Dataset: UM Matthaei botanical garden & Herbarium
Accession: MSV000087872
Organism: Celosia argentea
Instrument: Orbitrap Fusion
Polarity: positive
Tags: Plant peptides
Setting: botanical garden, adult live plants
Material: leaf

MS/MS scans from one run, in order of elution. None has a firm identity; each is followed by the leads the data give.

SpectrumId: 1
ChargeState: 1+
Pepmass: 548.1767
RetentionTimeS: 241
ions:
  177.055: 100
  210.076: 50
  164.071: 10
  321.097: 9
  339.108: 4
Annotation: [M+H]+ of C26H29NO12; a weak lead is COC(=O)C1Cc2cc(O)c(OC3OC(CO)C(O)C(O)C3O)cc2N1C(=O)C=Cc1ccc(O)c(OC)c1 or something close to it.
Peaks: 339.108 C16H19O8+ | 321.097 C16H17O7+ | 210.076 C10H12NO4+ | 177.055 C10H9O3+ | 164.071 C9H10NO2+

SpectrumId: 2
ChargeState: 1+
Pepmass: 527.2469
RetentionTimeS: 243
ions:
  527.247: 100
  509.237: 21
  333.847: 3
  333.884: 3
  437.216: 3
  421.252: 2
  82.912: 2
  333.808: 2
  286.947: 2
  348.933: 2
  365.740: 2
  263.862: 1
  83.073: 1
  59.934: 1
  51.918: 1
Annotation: Likely formula C24H40O11 ([M+Na]+, ion C24H40NaO11+). Another ion of the same compound would help confirm this.
Peaks: 527.247 C24H40NaO11+ (precursor) | 509.237 C24H38NaO10+ loss of H2O

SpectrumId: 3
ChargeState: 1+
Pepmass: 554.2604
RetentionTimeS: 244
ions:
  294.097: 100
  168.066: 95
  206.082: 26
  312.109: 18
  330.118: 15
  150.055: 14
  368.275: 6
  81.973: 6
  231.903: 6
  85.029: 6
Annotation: Ranked ion formulas (unconfirmed): C27H40NO11+ 0.83. The first would be C27H36O11 as [M+NH4]+. Under C27H40NO11+: peaks explained: 330.118 C14H20NO8+, 312.109 C14H18NO7+, 294.097 C14H16NO6+, 206.082 C11H12NO3+, 168.066 C8H10NO3+, 150.055 C8H8NO2+, 85.029 C4H5O2+.

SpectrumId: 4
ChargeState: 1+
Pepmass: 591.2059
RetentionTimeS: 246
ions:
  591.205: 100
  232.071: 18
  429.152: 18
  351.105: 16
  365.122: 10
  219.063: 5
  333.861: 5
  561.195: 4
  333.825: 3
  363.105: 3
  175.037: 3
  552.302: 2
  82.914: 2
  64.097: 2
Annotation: [M+Na]+ of C27H36O13; a weak lead is Citrusin B, COc1cc(C(O)C(CO)Oc2c(OC)cc(C=CCO)cc2OC)ccc1OC1OC(CO)C(O)C(O)C1O or something close to it. Class: Lignan glycosides.
Ranked candidates for C27H36O13 [M+Na]+: Citrusin B, COc1cc(C(O)C(CO)Oc2c(OC)cc(C=CCO)cc2OC)ccc1OC1OC(CO)C(O)C(O)C1O 0.59 | something else 0.41
Peaks: 591.205 C27H36NaO13+ (precursor) | 561.195 C26H34NaO12+ loss of CH2O | 429.152 C21H26NaO8+ loss of C6H10O5 | 365.122 C16H22NaO8+ | 363.105 C16H20NaO8+ | 351.105 C15H20NaO8+ | 232.071 C11H13NaO4+• | 219.063 C10H12NaO4+ | 175.037 C8H8NaO3+

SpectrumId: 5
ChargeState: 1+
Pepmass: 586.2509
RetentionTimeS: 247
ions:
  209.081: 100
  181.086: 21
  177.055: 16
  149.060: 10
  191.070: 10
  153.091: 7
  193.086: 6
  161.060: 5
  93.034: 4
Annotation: [M+NH4]+ of C27H36O13; a weak lead is Citrusin B, COc1cc(C(O)C(CO)Oc2c(OC)cc(C=CCO)cc2OC)ccc1OC1OC(CO)C(O)C(O)C1O or something close to it.
Ranked candidates for C27H36O13 [M+NH4]+: Citrusin B, COc1cc(C(O)C(CO)Oc2c(OC)cc(C=CCO)cc2OC)ccc1OC1OC(CO)C(O)C(O)C1O 0.30 | Guaiacylglycerol beta-sinapyl ether 7-O-glucoside, COc1cc(C(OC2OC(CO)C(O)C(O)C2O)C(CO)Oc2c(OC)cc(C=CCO)cc2OC)ccc1O 0.11 | COc1cc(C(O)C(CO)Oc2c(OC)cc(C=CCOC3OC(CO)C(O)C(O)C3O)cc2OC)ccc1O 0.03 | something else 0.56
Peaks: 209.081 C11H13O4+ | 193.086 C11H13O3+ | 191.070 C11H11O3+ | 181.086 C10H13O3+ | 177.055 C10H9O3+ | 161.060 C10H9O2+ | 153.091 C9H13O2+ | 149.060 C9H9O2+ | 93.034 C6H5O+

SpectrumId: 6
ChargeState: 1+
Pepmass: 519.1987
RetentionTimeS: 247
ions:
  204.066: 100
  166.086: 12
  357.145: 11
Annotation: Neutral losses: C6H10O5 to 357.145. Ranked ion formulas (unconfirmed): C25H31N2O10+ 0.20; C26H35N2O5S2+ 0.11.

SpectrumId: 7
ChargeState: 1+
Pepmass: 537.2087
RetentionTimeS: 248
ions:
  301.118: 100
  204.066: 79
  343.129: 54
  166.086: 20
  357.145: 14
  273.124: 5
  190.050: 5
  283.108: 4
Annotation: Likely formula C25H32N2O11 ([M+H]+, ion C25H33N2O11+).
Peaks: 357.145 C19H21N2O5+ loss of C6H12O6 | 343.129 C18H19N2O5+ loss of C7H14O6 | 301.118 C16H17N2O4+ | 283.108 C16H15N2O3+ | 273.124 C15H17N2O3+ | 204.066 C11H10NO3+ | 190.050 C10H8NO3+ | 166.086 C9H12NO2+

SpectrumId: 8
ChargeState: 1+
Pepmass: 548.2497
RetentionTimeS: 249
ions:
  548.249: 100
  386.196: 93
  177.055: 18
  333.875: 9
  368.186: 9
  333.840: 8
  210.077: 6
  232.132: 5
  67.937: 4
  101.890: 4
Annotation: Best ion formula, uncertain: C28H38NO10+.
Peaks: 548.249 C28H38NO10+ (precursor) | 386.196 C22H28NO5+ loss of C6H10O5 | 368.186 C22H26NO4+ loss of C6H12O6 | 210.077 C10H12NO4+ | 177.055 C10H9O3+
